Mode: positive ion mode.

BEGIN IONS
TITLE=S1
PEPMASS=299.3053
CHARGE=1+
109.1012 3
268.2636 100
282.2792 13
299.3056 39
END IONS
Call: Tentatively N-[3-(methylamino)propyl]tetradecanamide, CCCCCCCCCCCCCC(=O)NCCCNC or a related isomer (C18H38N2O, [M+H]+). RT 574 s.
Chance of each structure for C18H38N2O [M+H]+: N-[3-(methylamino)propyl]tetradecanamide, CCCCCCCCCCCCCC(=O)NCCCNC, p=66%; other, p=34%
Fragment ions: 299.3056 = C18H39N2O+ precursor; 282.2792 = C18H36NO+ (NH3 lost); 268.2636 = C17H34NO+ (CH5N lost)

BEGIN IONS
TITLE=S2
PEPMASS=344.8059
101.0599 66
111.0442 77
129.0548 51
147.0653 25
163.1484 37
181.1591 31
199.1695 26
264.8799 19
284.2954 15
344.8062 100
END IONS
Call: Small ions: 129.0548 C6H9O3+, 111.0442 C6H7O2+, 101.0599 C5H9O2+. RT 575 s.

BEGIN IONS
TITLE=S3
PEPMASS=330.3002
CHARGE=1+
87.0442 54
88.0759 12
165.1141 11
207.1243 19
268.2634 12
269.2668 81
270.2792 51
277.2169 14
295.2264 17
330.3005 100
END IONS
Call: Tentative composition C19H40NO3+. RT 577 s.
Chance of each structure for C19H40NO3 [M]+: CCCCCCCCCCCC[N+](C)(CCO)CCOC(C)=O (in silico), p=10%; other, p=90%
Fragment ions: 330.3005 = C19H40NO3+ precursor; 270.2792 = C17H36NO+ (C2H4O2 lost); 268.2634 = C17H34NO+ (C2H6O2 lost); 88.0759 = C4H10NO+; 87.0442 = C4H7O2+

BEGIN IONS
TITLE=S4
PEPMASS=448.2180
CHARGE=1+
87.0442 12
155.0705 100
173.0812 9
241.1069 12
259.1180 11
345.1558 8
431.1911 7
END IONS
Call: Tentatively CC1CC(=O)OC(C)CC(=O)OC(C)CC(=O)OC(C)CC(=O)OC(C)CC(=O)O1 (C20H30O10, [M+NH4]+). RT 579 s.
Chance of each structure for C20H30O10 [M+NH4]+: CC1CC(=O)OC(C)CC(=O)OC(C)CC(=O)OC(C)CC(=O)OC(C)CC(=O)O1, p=66%; CCC1OC(=O)C(CC)OC(=O)C(CC)OC(=O)C(CC)OC(=O)C(CC)OC1=O, p=3%; other, p=31%
Fragment ions: 431.1911 = C20H31O10+ (NH3 lost); 345.1558 = C16H25O8+ (C4H9NO2 lost); 259.1180 = C12H19O6+ (C8H15NO4 lost); 241.1069 = C12H17O5+; 173.0812 = C8H13O4+; 155.0705 = C8H11O3+; 87.0442 = C4H7O2+

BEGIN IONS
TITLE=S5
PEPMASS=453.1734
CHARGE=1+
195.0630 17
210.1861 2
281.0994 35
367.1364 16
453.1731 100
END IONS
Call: Tentatively CC1CC(=O)OC(C)CC(=O)OC(C)CC(=O)OC(C)CC(=O)OC(C)CC(=O)O1 (C20H30O10, [M+Na]+). Class: Carboxylic acids and derivatives. RT 579 s.
Chance of each structure for C20H30O10 [M+Na]+: CC1CC(=O)OC(C)CC(=O)OC(C)CC(=O)OC(C)CC(=O)OC(C)CC(=O)O1, p=51%; CCC1OC(=O)C(CC)OC(=O)C(CC)OC(=O)C(CC)OC(=O)C(CC)OC1=O, p=4%; other, p=45%
Fragment ions: 453.1731 = C20H30NaO10+ precursor; 367.1364 = C16H24NaO8+ (C4H6O2 lost); 281.0994 = C12H18NaO6+ (C8H12O4 lost); 195.0630 = C8H12NaO4+

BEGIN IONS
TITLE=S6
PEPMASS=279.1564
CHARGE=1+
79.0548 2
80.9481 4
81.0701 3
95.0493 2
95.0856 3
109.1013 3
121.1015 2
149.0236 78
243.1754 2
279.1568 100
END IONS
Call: Tentative composition C14H24NaO4+. This ion alone may not settle the call. RT 582 s.

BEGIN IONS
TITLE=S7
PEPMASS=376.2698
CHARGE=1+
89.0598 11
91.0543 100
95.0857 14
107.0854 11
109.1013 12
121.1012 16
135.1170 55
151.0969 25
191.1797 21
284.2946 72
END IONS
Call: Tentative composition C19H38NO6+. RT 582 s.
Fragment ions: 191.1797 = C14H23+ (C5H15NO6 lost); 151.0969 = C6H15O4+; 135.1170 = C10H15+; 121.1012 = C9H13+; 109.1013 = C8H13+; 107.0854 = C8H11+; 95.0857 = C7H11+; 91.0543 = C7H7+; 89.0598 = C4H9O2+

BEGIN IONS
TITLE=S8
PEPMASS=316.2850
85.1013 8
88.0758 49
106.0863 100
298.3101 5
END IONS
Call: Ion C18H38NO3+, likely [M+H]+ of C18H37NO3; structure open. Class: Fatty Acyls. RT 586 s.
Chance of each structure for C18H37NO3 [M+H]+: N,N-bis(2-hydroxyethyl)tetradecanamide, CCCCCCCCCCCCCC(=O)N(CCO)CCO, p=45%; other, p=55%
Fragment ions: 106.0863 = C4H12NO2+; 88.0758 = C4H10NO+; 85.1013 = C6H13+

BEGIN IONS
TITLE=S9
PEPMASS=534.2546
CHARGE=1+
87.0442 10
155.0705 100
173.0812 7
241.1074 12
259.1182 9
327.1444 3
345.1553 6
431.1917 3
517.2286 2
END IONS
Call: Tentatively CC1CC(=O)OC(C)CC(=O)OC(C)CC(=O)OC(C)CC(=O)OC(C)CC(=O)OC(C)CC(=O)O1 (C24H36O12, [M+NH4]+). RT 589 s.
Chance of each structure for C24H36O12 [M+NH4]+: CC1CC(=O)OC(C)CC(=O)OC(C)CC(=O)OC(C)CC(=O)OC(C)CC(=O)OC(C)CC(=O)O1, p=61%; CCC1OC(=O)C(CC)OC(=O)C(CC)OC(=O)C(CC)OC(=O)C(CC)OC(=O)C(CC)OC1=O, p=9%; other, p=30%
Fragment ions: 345.1553 = C16H25O8+ (C8H15NO4 lost); 259.1182 = C12H19O6+; 241.1074 = C12H17O5+; 173.0812 = C8H13O4+; 155.0705 = C8H11O3+; 87.0442 = C4H7O2+

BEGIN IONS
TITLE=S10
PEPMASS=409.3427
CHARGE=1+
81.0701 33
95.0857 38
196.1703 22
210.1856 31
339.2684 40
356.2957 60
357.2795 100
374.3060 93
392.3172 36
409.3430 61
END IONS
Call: Tentative composition C24H45N2O3+. RT 591 s.
Fragment ions: 409.3430 = C24H45N2O3+ precursor; 392.3172 = C24H42NO3+ (NH3 lost); 374.3060 = C24H40NO2+ (H2O + NH3 lost); 356.2957 = C24H38NO+ (2 H2O + NH3 lost); 210.1856 = C13H24NO+ (C11H21NO2 lost); 196.1703 = C12H22NO+; 95.0857 = C7H11+; 81.0701 = C6H9+

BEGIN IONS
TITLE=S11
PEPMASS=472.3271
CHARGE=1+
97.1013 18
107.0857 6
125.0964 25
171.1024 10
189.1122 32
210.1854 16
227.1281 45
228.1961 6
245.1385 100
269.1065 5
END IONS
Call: Tentative composition C25H46NO7+. RT 592 s.
Fragment ions: 245.1385 = C12H21O5+; 228.1961 = C13H26NO2+; 227.1281 = C12H19O4+; 210.1854 = C13H24NO+; 189.1122 = C9H17O4+; 171.1024 = C9H15O3+; 125.0964 = C8H13O+; 107.0857 = C8H11+; 97.1013 = C7H13+

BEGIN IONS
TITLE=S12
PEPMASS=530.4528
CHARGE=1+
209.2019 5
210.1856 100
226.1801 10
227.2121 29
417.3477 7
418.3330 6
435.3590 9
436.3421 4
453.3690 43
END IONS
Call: Ranked ion formulas (unconfirmed): C29H60N3O5+ (score 0.25, explains 84%). RT 594 s.

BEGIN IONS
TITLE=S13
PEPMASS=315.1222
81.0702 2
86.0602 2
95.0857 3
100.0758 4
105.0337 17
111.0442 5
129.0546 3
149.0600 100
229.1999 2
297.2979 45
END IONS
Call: Tentatively Diethylene glycol dibenzoate, O=C(OCCOCCOC(=O)c1ccccc1)c1ccccc1 (C18H18O5, [M+H]+). RT 596 s.
Chance of each structure for C18H18O5 [M+H]+: Diethylene glycol dibenzoate, O=C(OCCOCCOC(=O)c1ccccc1)c1ccccc1, p=63%; other, p=37%
Fragment ions: 149.0600 = C9H9O2+ (C9H10O3 lost); 111.0442 = C6H7O2+; 105.0337 = C7H5O+

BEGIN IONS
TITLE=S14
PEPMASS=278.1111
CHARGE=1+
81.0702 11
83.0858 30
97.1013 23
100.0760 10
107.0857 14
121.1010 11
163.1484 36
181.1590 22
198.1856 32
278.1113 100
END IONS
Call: Ion C12H25BrNO+, likely [M+H]+ of C12H24BrNO; structure open. RT 598 s.
Chance of each structure for C12H24BrNO [M+H]+: 12-bromododecanamide, NC(=O)CCCCCCCCCCCBr, p=37%; other, p=63%
Fragment ions: 278.1113 = C12H25BrNO+ precursor; 198.1856 = C12H24NO+ (HBr lost); 121.1010 = C9H13+ (C3H12BrNO lost); 107.0857 = C8H11+ (C4H14BrNO lost); 100.0760 = C5H10NO+ (C7H15Br lost); 97.1013 = C7H13+ (C5H12BrNO lost); 83.0858 = C6H11+ (C6H14BrNO lost); 81.0702 = C6H9+ (C6H16BrNO lost)

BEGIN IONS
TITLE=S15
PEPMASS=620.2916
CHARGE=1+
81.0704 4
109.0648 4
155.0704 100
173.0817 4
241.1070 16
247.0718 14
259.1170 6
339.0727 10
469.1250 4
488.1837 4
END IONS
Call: Ion C28H46NO14+, likely [M+NH4]+ of C28H42O14; structure open. RT 602 s.
Chance of each structure for C28H42O14 [M+NH4]+: CC1CC(=O)OC(C)CC(=O)OC(C)CC(=O)OC(C)CC(=O)OC(C)CC(=O)OC(C)CC(=O)OC(C)CC(=O)O1, p=46%; CCC1OC(=O)C(CC)OC(=O)C(CC)OC(=O)C(CC)OC(=O)C(CC)OC(=O)C(CC)OC(=O)C(CC)OC1=O, p=13%; other, p=41%
Fragment ions: 339.0727 = C15H15O9+; 259.1170 = C12H19O6+; 241.1070 = C12H17O5+; 173.0817 = C8H13O4+; 155.0704 = C8H11O3+; 109.0648 = C7H9O+

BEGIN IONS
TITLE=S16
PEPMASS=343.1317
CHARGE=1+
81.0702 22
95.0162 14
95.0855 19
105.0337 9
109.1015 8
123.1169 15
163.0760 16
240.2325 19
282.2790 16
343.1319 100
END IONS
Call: Small ions: 123.1169 C9H15+, 109.1015 C8H13+, 95.0855 C7H11+, 81.0702 C6H9+. RT 603 s.

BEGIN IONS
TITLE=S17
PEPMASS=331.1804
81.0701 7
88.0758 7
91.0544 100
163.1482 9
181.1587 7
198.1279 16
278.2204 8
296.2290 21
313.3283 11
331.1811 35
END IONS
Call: Ion C22H23N2O+, likely [M+H]+ of C22H22N2O; structure open. RT 604 s.
Fragment ions: 331.1811 = C22H23N2O+ precursor; 198.1279 = C14H16N+ (C8H7NO lost); 91.0544 = C7H7+; 88.0758 = C4H10NO+; 81.0701 = C6H9+

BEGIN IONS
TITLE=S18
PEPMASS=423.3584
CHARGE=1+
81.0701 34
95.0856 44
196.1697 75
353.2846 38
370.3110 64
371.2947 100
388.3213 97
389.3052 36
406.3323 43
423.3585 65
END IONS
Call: Losses from the precursor: NH3 to 406.3323, H2O + NH3 to 388.3213. Ranked ion formulas (unconfirmed): C25H47N2O3+ (score 0.96, explains 81%). Top candidate: [M+H]+ of C25H46N2O3. Assuming C25H47N2O3+: main product ions: 406.3323 C25H44NO3+, 388.3213 C25H42NO2+, 370.3110 C25H40NO+, 196.1697 C12H22NO+, 95.0856 C7H11+, 81.0701 C6H9+. RT 605 s.

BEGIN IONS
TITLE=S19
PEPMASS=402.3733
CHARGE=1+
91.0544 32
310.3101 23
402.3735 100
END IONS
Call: Ion C27H48NO+, likely [M+H]+ of C27H47NO; structure open. RT 609 s.
Chance of each structure: N-benzylicosanamide, CCCCCCCCCCCCCCCCCCCC(=O)NCc1ccccc1 as [M+H]+, p=11%; 4-benzyl-4-hexadecylmorpholin-4-ium, CCCCCCCCCCCCCCCC[N+]1(Cc2ccccc2)CCOCC1 as [M]+, p=4%; benzyl-[(12R)-12-hydroxyoctadec-9-enyl]-dimethylazanium, CCCCCCC(O)CC=CCCCCCCCC[N+](C)(C)Cc1ccccc1 as [M]+, p=4%; benzyl-dimethyl-octadecanoylazanium, CCCCCCCCCCCCCCCCCC(=O)[N+](C)(C)Cc1ccccc1 as [M]+, p=4%; other, p=77%
Fragment ions: 402.3735 = C27H48NO+ precursor; 310.3101 = C20H40NO+ (C7H8 lost); 91.0544 = C7H7+

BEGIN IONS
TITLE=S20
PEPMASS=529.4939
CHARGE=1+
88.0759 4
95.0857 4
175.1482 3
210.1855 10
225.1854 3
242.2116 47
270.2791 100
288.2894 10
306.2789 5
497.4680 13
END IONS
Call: Tentative composition C31H65N2O4+. RT 610 s.
Fragment ions: 497.4680 = C30H61N2O3+ (CH4O lost); 288.2894 = C17H38NO2+; 270.2791 = C17H36NO+; 242.2116 = C14H28NO2+; 210.1855 = C13H24NO+; 88.0759 = C4H10NO+

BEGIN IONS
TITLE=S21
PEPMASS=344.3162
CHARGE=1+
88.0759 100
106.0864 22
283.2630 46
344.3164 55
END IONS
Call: Tentatively N,N-bis(2-hydroxyethyl)hexadecanamide, CCCCCCCCCCCCCCCC(=O)N(CCO)CCO or a related isomer (C20H41NO3, [M+H]+). Class: Fatty Acyls. RT 610 s.
Chance of each structure for C20H41NO3 [M+H]+: N,N-bis(2-hydroxyethyl)hexadecanamide, CCCCCCCCCCCCCCCC(=O)N(CCO)CCO, p=65%; 2-(2-hydroxyethylamino)ethyl hexadecanoate, CCCCCCCCCCCCCCCC(=O)OCCNCCO (in silico), p=4%; other, p=31%
Fragment ions: 344.3164 = C20H42NO3+ precursor; 283.2630 = C18H35O2+ (C2H7NO lost); 106.0864 = C4H12NO2+; 88.0759 = C4H10NO+

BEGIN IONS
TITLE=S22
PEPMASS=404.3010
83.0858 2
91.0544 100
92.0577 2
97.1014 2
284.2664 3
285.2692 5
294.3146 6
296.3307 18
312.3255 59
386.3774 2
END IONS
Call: Tentative composition C21H42NO6+. This ion alone may not settle the call. RT 613 s.
Fragment ions: 91.0544 = C7H7+

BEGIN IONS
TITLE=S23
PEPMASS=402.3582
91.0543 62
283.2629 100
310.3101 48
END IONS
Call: Tentative composition C23H48NO4+. RT 613 s.
Chance of each structure for C23H44O4 [M+NH4]+: 12-(oxan-2-yloxy)octadecanoic acid, CCCCCCC(CCCCCCCCCCC(=O)O)OC1CCCCO1, p=16%; other, p=84%
Fragment ions: 310.3101 = C20H40NO+ (C3H8O3 lost); 283.2629 = C18H35O2+ (C5H13NO2 lost); 91.0543 = C7H7+

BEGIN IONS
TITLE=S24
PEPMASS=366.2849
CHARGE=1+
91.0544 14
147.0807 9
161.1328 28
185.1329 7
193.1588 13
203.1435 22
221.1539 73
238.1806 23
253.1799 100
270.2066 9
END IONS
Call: Small ions: 161.1328 C12H17+, 91.0544 C7H7+. Ranked ion formulas (unconfirmed): C18H40NO6+ (score 0.29, explains 72%). RT 614 s.

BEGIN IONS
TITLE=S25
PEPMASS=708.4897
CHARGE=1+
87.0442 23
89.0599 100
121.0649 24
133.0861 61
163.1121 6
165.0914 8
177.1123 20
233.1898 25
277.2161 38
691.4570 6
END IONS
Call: Likely Octoxynol-11, CC(C)(C)CC(C)(C)c1ccc(OCCOCCOCCOCCOCCOCCOCCOCCOCCOCCOCCO)cc1 (C36H66O12, [M+NH4]+). Class: Benzene and substituted derivatives. RT 620 s.
Chance of each structure for C36H66O12 [M+NH4]+: Octoxynol-11, CC(C)(C)CC(C)(C)c1ccc(OCCOCCOCCOCCOCCOCCOCCOCCOCCOCCOCCO)cc1, p=73%; CCCCCCCCc1ccc(OCCOCCOCCOCCOCCOCCOCCOCCOCCOCCOCCO)cc1, p=3%; other, p=24%
Fragment ions: 277.2161 = C18H29O2+ (piece *CCOCCOc1ccc(C(C)(C)CC(C)(C)C)cc1); 233.1898 = C16H25O+ (piece *CCOc1ccc(C(C)(C)CC(C)(C)C)cc1); 177.1123 = C8H17O4+ (piece *CCOCCOCCOCCO); 165.0914 = C10H13O2+; 163.1121 = C11H15O+; 133.0861 = C6H13O3+ (piece *CCOCCOCCO); 121.0649 = C8H9O+; 89.0599 = C4H9O2+ (piece *CCOCCO); 87.0442 = C4H7O2+

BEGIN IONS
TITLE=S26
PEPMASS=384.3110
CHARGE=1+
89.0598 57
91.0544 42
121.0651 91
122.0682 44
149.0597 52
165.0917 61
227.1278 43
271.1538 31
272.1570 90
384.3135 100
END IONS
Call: Ion C22H42NO4+, likely [M+NH4]+ of C22H38O4; structure open. RT 626 s.
Fragment ions: 384.3135 = C22H42NO4+ precursor; 227.1278 = C12H19O4+ (C10H23N lost); 165.0917 = C10H13O2+; 149.0597 = C9H9O2+; 121.0651 = C8H9O+; 91.0544 = C7H7+

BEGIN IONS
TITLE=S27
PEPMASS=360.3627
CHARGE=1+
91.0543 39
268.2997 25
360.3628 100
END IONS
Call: Cetalkonium, CCCCCCCCCCCCCCCC[N+](C)(C)Cc1ccccc1 or a close isomer (C25H46N, [M]+). Class: Benzene and substituted derivatives. RT 633 s.
Chance of each structure for C25H46N [M]+: Cetalkonium, CCCCCCCCCCCCCCCC[N+](C)(C)Cc1ccccc1, p=97%; other, p=3%
Fragment ions: 360.3628 = C25H46N+ precursor; 268.2997 = C18H38N+ (C7H8 lost); 91.0543 = C7H7+

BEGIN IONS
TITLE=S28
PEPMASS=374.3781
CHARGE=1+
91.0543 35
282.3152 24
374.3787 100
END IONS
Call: The ion is C26H48N+. Class: Benzene and substituted derivatives. May be an in-source fragment. RT 641 s.
Fragment ions: 374.3787 = C26H48N+ precursor; 282.3152 = C19H40N+ (C7H8 lost); 91.0543 = C7H7+

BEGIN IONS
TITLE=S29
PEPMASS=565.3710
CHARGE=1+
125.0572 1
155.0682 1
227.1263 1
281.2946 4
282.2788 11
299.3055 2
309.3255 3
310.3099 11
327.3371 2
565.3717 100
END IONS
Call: The ion is C30H54NaO8+. This ion alone may not settle the call. RT 643 s.

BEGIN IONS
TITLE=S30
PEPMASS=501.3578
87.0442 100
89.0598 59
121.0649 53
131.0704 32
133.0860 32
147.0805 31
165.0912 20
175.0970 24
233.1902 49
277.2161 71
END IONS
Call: Tentative composition C31H49O5+. RT 644 s.
Fragment ions: 277.2161 = C18H29O2+; 233.1902 = C16H25O+; 175.0970 = C8H15O4+; 165.0912 = C10H13O2+; 147.0805 = C10H11O+; 131.0704 = C6H11O3+; 121.0649 = C8H9O+; 87.0442 = C4H7O2+

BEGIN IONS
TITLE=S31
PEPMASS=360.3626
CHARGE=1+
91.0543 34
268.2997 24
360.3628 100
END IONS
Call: Cetalkonium, CCCCCCCCCCCCCCCC[N+](C)(C)Cc1ccccc1 or a close isomer (C25H46N, [M]+). Class: Benzene and substituted derivatives. RT 645 s.
Chance of each structure for C25H46N [M]+: Cetalkonium, CCCCCCCCCCCCCCCC[N+](C)(C)Cc1ccccc1, p=97%; other, p=3%
Fragment ions: 360.3628 = C25H46N+ precursor; 268.2997 = C18H38N+ (C7H8 lost); 91.0543 = C7H7+

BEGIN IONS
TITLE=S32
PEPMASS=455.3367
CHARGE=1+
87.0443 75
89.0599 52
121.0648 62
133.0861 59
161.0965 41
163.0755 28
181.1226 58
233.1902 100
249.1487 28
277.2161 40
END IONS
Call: Ion C26H47O6+, likely [M+H]+ of C26H46O6; structure open. Class: Benzene and substituted derivatives. RT 646 s.
Fragment ions: 277.2161 = C18H29O2+ (C8H18O4 lost); 249.1487 = C15H21O3+; 233.1902 = C16H25O+; 181.1226 = C11H17O2+; 163.0755 = C10H11O2+; 161.0965 = C11H13O+; 121.0648 = C8H9O+; 87.0443 = C4H7O2+

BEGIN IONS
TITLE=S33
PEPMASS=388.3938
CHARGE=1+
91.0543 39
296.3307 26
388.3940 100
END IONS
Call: N-Benzyldimethylstearyl ammonium, CCCCCCCCCCCCCCCCCC[N+](C)(C)Cc1ccccc1 or a close isomer (C27H50N, [M]+). Class: Benzene and substituted derivatives. RT 647 s.
Chance of each structure for C27H50N [M]+: N-Benzyldimethylstearyl ammonium, CCCCCCCCCCCCCCCCCC[N+](C)(C)Cc1ccccc1, p=96%; other, p=4%
Fragment ions: 388.3940 = C27H50N+ precursor; 296.3307 = C20H42N+ (C7H8 lost); 91.0543 = C7H7+

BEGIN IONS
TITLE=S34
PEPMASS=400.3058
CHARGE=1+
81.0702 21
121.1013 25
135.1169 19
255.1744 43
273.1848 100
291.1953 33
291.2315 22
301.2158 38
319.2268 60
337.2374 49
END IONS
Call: Ion C22H42NO5+, likely [M+NH4]+ of C22H38O5; structure open. RT 655 s.
Fragment ions: 337.2374 = C20H33O4+ (C2H9NO lost); 319.2268 = C20H31O3+ (C2H11NO2 lost); 301.2158 = C20H29O2+ (C2H13NO3 lost); 291.2315 = C19H31O2+ (C3H11NO3 lost); 135.1169 = C10H15+; 121.1013 = C9H13+; 81.0702 = C6H9+

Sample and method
Acquired on: Q-Exactive
Method: Q-Exactive LC-MS/MS
Run type: blank
Project: DOM Scripps Pier - 02162016
